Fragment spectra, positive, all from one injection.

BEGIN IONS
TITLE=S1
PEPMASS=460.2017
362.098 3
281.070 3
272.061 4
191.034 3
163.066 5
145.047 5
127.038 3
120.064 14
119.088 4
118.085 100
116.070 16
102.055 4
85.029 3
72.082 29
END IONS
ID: Tentative composition C17H34NO13+. Another ion of the same compound would help confirm this. Estimated probability 0.69. Retention 18 s.
Fragment ions: 102.055 = C4H8NO2+ | 116.070 = C5H10NO2+ | 118.085 = C5H12NO2+ | 120.064 = C4H10NO3+

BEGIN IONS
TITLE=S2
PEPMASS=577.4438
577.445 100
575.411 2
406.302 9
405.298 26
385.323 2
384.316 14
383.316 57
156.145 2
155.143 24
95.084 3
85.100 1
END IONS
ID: Tentative composition C33H62NaO6+. Retention 699 s.
Fragment ions: 95.084 = C7H11+ | 155.143 = C10H19O+ | 383.316 = C23H43O4+ | 405.298 = C23H42NaO4+ | 577.445 = C33H62NaO6+ (precursor)

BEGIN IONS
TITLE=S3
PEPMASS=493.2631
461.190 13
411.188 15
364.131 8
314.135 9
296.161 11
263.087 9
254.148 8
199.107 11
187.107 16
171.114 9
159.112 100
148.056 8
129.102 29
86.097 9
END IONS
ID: By mass alone: 129.102 C6H13N2O+. Retention 196 s.

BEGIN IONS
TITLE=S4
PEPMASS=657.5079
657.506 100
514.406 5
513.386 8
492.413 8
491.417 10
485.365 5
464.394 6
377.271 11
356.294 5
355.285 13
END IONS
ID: Tentative composition C39H70NaO6+. A better scan would help confirm this. Retention 743 s.

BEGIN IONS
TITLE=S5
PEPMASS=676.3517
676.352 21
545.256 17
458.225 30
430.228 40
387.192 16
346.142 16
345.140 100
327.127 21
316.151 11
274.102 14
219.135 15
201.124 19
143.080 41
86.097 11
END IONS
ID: Tentatively CCC(C)C(NC(=O)C(CC(=O)O)NC(=O)C(CO)NC(=O)C(C)NC(=O)C(C)N)C(=O)NC(CO)C(=O)NC(CC(C)C)C(=O)O or a related isomer (C28H49N7O12, [M+H]+). Likely class: Polypeptides. Estimated probability 0.51. Retention 219 s.
Structure candidates for C28H49N7O12 [M+H]+, most likely first: CCC(C)C(NC(=O)C(CC(=O)O)NC(=O)C(CO)NC(=O)C(C)NC(=O)C(C)N)C(=O)NC(CO)C(=O)NC(CC(C)C)C(=O)O 22% | CCC(C)C(NC(=O)C(CO)NC(=O)C(NC(=O)C(CC(=O)O)NC(=O)C(CO)NC(=O)C(C)NC(=O)C(C)N)C(C)CC)C(=O)O (in silico) 5% | none of these 73%
Fragment ions: 86.097 = C5H12N+ | 201.124 = C12H15N3+• | 219.135 = C10H15N6+ | 274.102 = C10H16N3O6+ | 458.225 = C19H32N5O8+ | 676.352 = C28H50N7O12+ (precursor)

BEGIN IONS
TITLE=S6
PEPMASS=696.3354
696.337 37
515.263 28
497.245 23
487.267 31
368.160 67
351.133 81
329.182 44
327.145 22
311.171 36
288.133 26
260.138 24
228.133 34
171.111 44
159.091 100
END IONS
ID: Tentatively CC(NC(=O)C(N)C(C)C)C(=O)NCC(=O)NC(C(=O)NC(Cc1c[nH]c2ccccc12)C(=O)NC(Cc1ccc(O)cc1)C(=O)O)C(C)O or a related isomer (C34H45N7O9, [M+H]+). Estimated probability 0.52. Retention 228 s.
Structure candidates for C34H45N7O9 [M+H]+, most likely first: CC(NC(=O)C(N)C(C)C)C(=O)NCC(=O)NC(C(=O)NC(Cc1c[nH]c2ccccc12)C(=O)NC(Cc1ccc(O)cc1)C(=O)O)C(C)O 41% | none of these 59%
Fragment ions: 159.091 = C10H11N2+ | 228.133 = C10H18N3O3+ | 260.138 = C14H18N3O2+ | 288.133 = C15H18N3O3+ | 696.337 = C34H46N7O9+ (precursor)

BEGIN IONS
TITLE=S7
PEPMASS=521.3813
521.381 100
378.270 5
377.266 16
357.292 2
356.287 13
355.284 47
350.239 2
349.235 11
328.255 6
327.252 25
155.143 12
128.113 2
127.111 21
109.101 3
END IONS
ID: Tentative composition C29H54NaO6+. Retention 643 s.
Fragment ions: 109.101 = C8H13+ | 127.111 = C8H15O+ | 155.143 = C10H19O+ | 327.252 = C19H35O4+ | 349.235 = C19H34NaO4+ | 355.284 = C21H39O4+ | 377.266 = C21H38NaO4+ | 521.381 = C29H54NaO6+ (precursor)

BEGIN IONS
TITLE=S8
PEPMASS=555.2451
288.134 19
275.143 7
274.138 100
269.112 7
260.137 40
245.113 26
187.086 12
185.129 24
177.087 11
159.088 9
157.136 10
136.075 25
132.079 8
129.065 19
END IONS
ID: C28H35N4O8+; most likely C28H34N4O8 as [M+H]+. No structure assigned. Likely class: Polypeptides. A better scan would help confirm this. Estimated probability 0.93. Retention 202 s.
Structure candidates for C28H34N4O8 [M+H]+, most likely first: NC(Cc1ccccc1)C(=O)NC(Cc1ccc(O)cc1)C(=O)N1CCCC1C(=O)NC(CCC(=O)O)C(=O)O (in silico) 18% | NC(Cc1ccc(O)cc1)C(=O)NC(Cc1ccccc1)C(=O)N1CCCC1C(=O)NC(CCC(=O)O)C(=O)O (in silico) 3% | none of these 79%
Fragment ions: 129.065 = C5H9N2O2+ | 136.075 = C8H10NO+ | 177.087 = C6H13N2O4+ | 185.129 = C9H17N2O2+ | 187.086 = C11H11N2O+ | 245.113 = C10H17N2O5+ | 260.137 = C14H18N3O2+ | 269.112 = C12H17N2O5+ | 274.138 = C11H20N3O5+

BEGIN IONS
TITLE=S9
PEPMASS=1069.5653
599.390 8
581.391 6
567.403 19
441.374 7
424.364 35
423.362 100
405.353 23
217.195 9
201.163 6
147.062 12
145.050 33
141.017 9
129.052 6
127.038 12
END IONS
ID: Likely Soyasaponin bg, CC1=C(O)C(=O)CC(OC2CC(C)(C)CC3C4=CCC5C6(C)CCC(OC7OC(C(=O)O)C(O)C(O)C7OC7OC(CO)C(O)C(O)C7OC7OC(C)C(O)C(O)C7O)C(C)(CO)C6CCC5(C)C4(C)CCC23C)O1 or a close isomer (C54H84O21, [M+H]+). Estimated probability 0.72. Retention 365 s.
Structure candidates for C54H84O21 [M+H]+, most likely first: Soyasaponin bg, CC1=C(O)C(=O)CC(OC2CC(C)(C)CC3C4=CCC5C6(C)CCC(OC7OC(C(=O)O)C(O)C(O)C7OC7OC(CO)C(O)C(O)C7OC7OC(C)C(O)C(O)C7O)C(C)(CO)C6CCC5(C)C4(C)CCC23C)O1 72% | none of these 28%
Fragment ions: 127.038 = C6H7O3+ | 141.017 = C6H5O4+ | 145.050 = C6H9O4+ | 201.163 = C15H21+ | 217.195 = C16H25+ | 405.353 = C23H49O5+ | 423.362 = C30H47O+ | 599.390 = C36H55O7+

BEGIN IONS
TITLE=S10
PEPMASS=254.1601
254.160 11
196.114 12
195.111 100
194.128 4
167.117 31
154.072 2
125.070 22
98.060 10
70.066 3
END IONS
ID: Tentatively Verpacamide A, NC(N)=NCCCC1NC(=O)C2CCCN2C1=O or a related isomer (C11H19N5O2, [M+H]+). Estimated probability 0.68. Retention 26 s.
Structure candidates for C11H19N5O2 [M+H]+, most likely first: Verpacamide A, NC(N)=NCCCC1NC(=O)C2CCCN2C1=O 68% | none of these 32%
Fragment ions: 98.060 = C5H8NO+ | 125.070 = C6H9N2O+ | 167.117 = C9H15N2O+ | 195.111 = C10H15N2O2+ | 254.160 = C11H20N5O2+ (precursor)

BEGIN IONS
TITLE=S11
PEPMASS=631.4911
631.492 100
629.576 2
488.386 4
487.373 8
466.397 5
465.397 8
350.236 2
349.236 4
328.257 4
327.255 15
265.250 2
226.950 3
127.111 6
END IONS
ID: Composition C37H68NaO6+; not identified further. A better scan would help confirm this. Retention 740 s.

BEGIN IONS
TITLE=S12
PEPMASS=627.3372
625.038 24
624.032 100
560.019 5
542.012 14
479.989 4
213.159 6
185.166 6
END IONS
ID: C30H52NaO12+; most likely C30H52O12 as [M+Na]+. No structure assigned. Much of the strong signal is not assigned to this ion. Retention 254 s.

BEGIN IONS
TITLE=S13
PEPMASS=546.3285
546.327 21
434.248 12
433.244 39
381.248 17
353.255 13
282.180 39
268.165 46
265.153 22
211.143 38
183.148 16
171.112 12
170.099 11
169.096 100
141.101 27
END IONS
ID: Tentatively CCC(C)C(N)C(=O)N1CCCC1C(=O)NC(C)C(=O)NC(C(=O)NC(Cc1ccccc1)C(=O)O)C(C)C or a related isomer (C28H43N5O6, [M+H]+). Likely class: Polypeptides. Estimated probability 0.52. Retention 249 s.
Structure candidates for C28H43N5O6 [M+H]+, most likely first: CCC(C)C(N)C(=O)N1CCCC1C(=O)NC(C)C(=O)NC(C(=O)NC(Cc1ccccc1)C(=O)O)C(C)C 41% | CC(C)CC(N)C(=O)N1CCCC1C(=O)NC(C)C(=O)NC(C(=O)NC(Cc1ccccc1)C(=O)O)C(C)C (in silico) 4% | none of these 55%
Fragment ions: 141.101 = C7H13N2O+ | 169.096 = C8H13N2O2+ | 171.112 = C8H15N2O2+ | 183.148 = C10H19N2O+ | 211.143 = C11H19N2O2+ | 265.153 = C14H21N2O3+ | 268.165 = C13H22N3O3+ | 282.180 = C14H24N3O3+ | 381.248 = C19H33N4O4+ | 433.244 = C22H33N4O5+ | 546.327 = C28H44N5O6+ (precursor)

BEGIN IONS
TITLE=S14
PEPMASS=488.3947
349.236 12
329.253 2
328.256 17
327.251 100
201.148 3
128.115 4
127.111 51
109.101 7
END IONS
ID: Tentative composition C27H54NO6+. Retention 618 s.
Fragment ions: 109.101 = C8H13+ | 127.111 = C8H15O+ | 327.251 = C19H35O4+

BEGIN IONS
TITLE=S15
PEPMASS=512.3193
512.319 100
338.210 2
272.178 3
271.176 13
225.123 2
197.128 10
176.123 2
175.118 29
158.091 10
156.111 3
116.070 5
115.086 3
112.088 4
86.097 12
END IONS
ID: C23H42N7O6+; most likely C23H41N7O6 as [M+H]+. No structure assigned. Estimated probability 0.87. Retention 217 s.
Fragment ions: 86.097 = C5H12N+ | 115.086 = C5H11N2O+ | 116.070 = C5H10NO2+ | 158.091 = C6H12N3O2+ | 175.118 = C6H15N4O2+ | 197.128 = C10H17N2O2+ | 225.123 = C11H17N2O3+ | 271.176 = C12H23N4O3+ | 512.319 = C23H42N7O6+ (precursor)

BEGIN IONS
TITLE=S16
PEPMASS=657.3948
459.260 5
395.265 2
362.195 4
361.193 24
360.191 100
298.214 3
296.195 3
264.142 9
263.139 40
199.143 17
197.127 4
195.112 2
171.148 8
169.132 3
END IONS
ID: Likely CC(C)C(N)C(=O)NC(C(=O)NC(C(=O)N1CCCC1C(=O)N1CCCC1C(=O)NC(Cc1ccccc1)C(=O)O)C(C)C)C(C)C or a close isomer (C34H52N6O7, [M+H]+). Likely class: Polypeptides. Estimated probability 0.72. Retention 258 s.
Structure candidates for C34H52N6O7 [M+H]+, most likely first: CC(C)C(N)C(=O)NC(C(=O)NC(C(=O)N1CCCC1C(=O)N1CCCC1C(=O)NC(Cc1ccccc1)C(=O)O)C(C)C)C(C)C 72% | none of these 28%
Fragment ions: 171.148 = C9H19N2O+ | 197.127 = C10H17N2O2+ | 199.143 = C10H19N2O2+ | 263.139 = C14H19N2O3+ | 360.191 = C19H26N3O4+ | 459.260 = C24H35N4O5+

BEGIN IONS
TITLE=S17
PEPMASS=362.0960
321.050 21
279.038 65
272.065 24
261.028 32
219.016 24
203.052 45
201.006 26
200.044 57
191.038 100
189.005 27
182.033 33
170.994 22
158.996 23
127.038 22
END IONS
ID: Losses from the precursor: C6H10O5 to 200.044, C6H12O6 to 182.033. Retention 16 s.

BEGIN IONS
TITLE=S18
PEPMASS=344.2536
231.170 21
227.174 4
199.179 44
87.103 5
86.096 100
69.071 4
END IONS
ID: Tentatively Leu-Ile-Val, CCC(C)C(NC(=O)C(N)CC(C)C)C(=O)NC(C(=O)O)C(C)C or a related isomer (C17H33N3O4, [M+H]+). Estimated probability 0.52. Retention 211 s.
Structure candidates for C17H33N3O4 [M+H]+, most likely first: Ile-Ile-Val, CCC(C)C(N)C(=O)NC(C(=O)NC(C(=O)O)C(C)C)C(C)CC 18% | Leu-Ile-Val, CCC(C)C(NC(=O)C(N)CC(C)C)C(=O)NC(C(=O)O)C(C)C 7% | Ile-Leu-Val, CCC(C)C(N)C(=O)NC(CC(C)C)C(=O)NC(C(=O)O)C(C)C 7% | Leu-Leu-Val, CC(C)CC(N)C(=O)NC(CC(C)C)C(=O)NC(C(=O)O)C(C)C 5% | none of these 63%
Fragment ions: 86.096 = C5H12N+ | 199.179 = C11H23N2O+ | 227.174 = C12H23N2O2+ | 231.170 = C11H23N2O3+

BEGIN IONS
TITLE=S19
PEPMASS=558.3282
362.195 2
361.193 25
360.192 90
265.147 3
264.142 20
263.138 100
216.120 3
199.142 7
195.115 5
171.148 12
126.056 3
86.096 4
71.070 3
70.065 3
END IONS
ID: Likely CC(C)C(N)C(=O)NC(C(=O)N1CCCC1C(=O)N1CCCC1C(=O)NC(Cc1ccccc1)C(=O)O)C(C)C or a close isomer (C29H43N5O6, [M+H]+). Likely class: Polypeptides. Estimated probability 0.78. Retention 243 s.
Structure candidates for C29H43N5O6 [M+H]+, most likely first: CC(C)C(N)C(=O)NC(C(=O)N1CCCC1C(=O)N1CCCC1C(=O)NC(Cc1ccccc1)C(=O)O)C(C)C 78% | none of these 22%
Fragment ions: 171.148 = C9H19N2O+ | 263.138 = C14H19N2O3+

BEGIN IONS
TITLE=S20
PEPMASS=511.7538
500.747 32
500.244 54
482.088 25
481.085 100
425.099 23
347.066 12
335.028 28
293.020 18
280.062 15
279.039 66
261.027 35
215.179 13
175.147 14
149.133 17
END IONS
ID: Unassigned. Retention 347 s.

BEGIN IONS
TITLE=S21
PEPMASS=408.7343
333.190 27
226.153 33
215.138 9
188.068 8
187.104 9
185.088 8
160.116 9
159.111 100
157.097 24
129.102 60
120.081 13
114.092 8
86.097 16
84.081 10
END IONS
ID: By mass alone: 120.081 C8H10N+, 84.081 C5H10N+. Retention 226 s.

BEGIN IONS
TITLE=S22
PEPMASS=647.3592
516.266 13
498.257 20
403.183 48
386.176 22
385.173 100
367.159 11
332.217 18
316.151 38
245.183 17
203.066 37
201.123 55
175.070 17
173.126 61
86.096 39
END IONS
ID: Tentatively CCC(C)C(NC(=O)C(CC(=O)O)NC(=O)C(N)CO)C(=O)NC(CO)C(=O)NC(CC(C)C)C(=O)NC(CC(C)C)C(=O)O or a related isomer (C28H50N6O11, [M+H]+). Estimated probability 0.51. Retention 250 s.
Fragment ions: 86.096 = C5H12N+ | 175.070 = C6H11N2O4+ | 201.123 = C9H17N2O3+ | 332.217 = C15H30N3O5+

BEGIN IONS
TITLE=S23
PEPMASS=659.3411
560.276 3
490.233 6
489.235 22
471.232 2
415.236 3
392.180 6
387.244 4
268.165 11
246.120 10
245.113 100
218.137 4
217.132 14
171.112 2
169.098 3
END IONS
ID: Likely CC(NC(=O)C(N)C(C)C)C(=O)N1CCCC1C(=O)NC(Cc1ccccc1)C(=O)N1CCCC1C(=O)NC(CCC(=O)O)C(=O)O or a close isomer (C32H46N6O9, [M+H]+). Likely class: Carboxylic acids and derivatives. Estimated probability 0.80. Retention 222 s.
Structure candidates for C32H46N6O9 [M+H]+, most likely first: CC(NC(=O)C(N)C(C)C)C(=O)N1CCCC1C(=O)NC(Cc1ccccc1)C(=O)N1CCCC1C(=O)NC(CCC(=O)O)C(=O)O 80% | none of these 20%
Fragment ions: 217.132 = C13H17N2O+ | 268.165 = C13H22N3O3+ | 392.180 = C19H26N3O6+

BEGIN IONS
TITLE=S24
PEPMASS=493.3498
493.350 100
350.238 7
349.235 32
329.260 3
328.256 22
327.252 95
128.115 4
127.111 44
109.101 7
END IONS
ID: Tentative composition C27H50NaO6+. Retention 617 s.
Fragment ions: 109.101 = C8H13+ | 127.111 = C8H15O+ | 327.252 = C19H35O4+ | 349.235 = C19H34NaO4+ | 493.350 = C27H50NaO6+ (precursor)

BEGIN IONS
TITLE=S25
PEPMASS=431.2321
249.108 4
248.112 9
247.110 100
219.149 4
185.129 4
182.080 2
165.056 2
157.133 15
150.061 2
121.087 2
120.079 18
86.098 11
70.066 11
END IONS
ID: Tentatively CCC(C)C(NC(=O)C(C)N)C(=O)N1CCCC1C(=O)NC(CCSC)C(=O)O or a related isomer (C19H34N4O5S, [M+H]+). Likely class: Polypeptides. Estimated probability 0.51. Retention 211 s.
Structure candidates for C19H34N4O5S [M+H]+, most likely first: CCC(C)C(NC(=O)C(C)N)C(=O)N1CCCC1C(=O)NC(CCSC)C(=O)O 35% | CSCCC(NC(=O)C1CCCN1C(=O)C(CC(C)C)NC(=O)C(C)N)C(=O)O 18% | none of these 47%
Fragment ions: 70.066 = C4H8N+ | 120.079 = C8H10N+ | 157.133 = C8H17N2O+ | 247.110 = C10H19N2O3S+

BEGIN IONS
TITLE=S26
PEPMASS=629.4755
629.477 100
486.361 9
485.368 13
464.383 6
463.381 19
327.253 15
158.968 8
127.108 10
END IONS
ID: Composition C37H66NaO6+; not identified further. Retention 706 s.

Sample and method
Source given for the study: food metagenome
MS platform: maXis
Setting: liquid
Food category: beverage_nonalcoholic
Material: beverage
Method: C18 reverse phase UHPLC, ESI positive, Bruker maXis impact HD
Extract: ethanol-water (9:1)
Project: GFOP - Food - Beverage - Data set 1
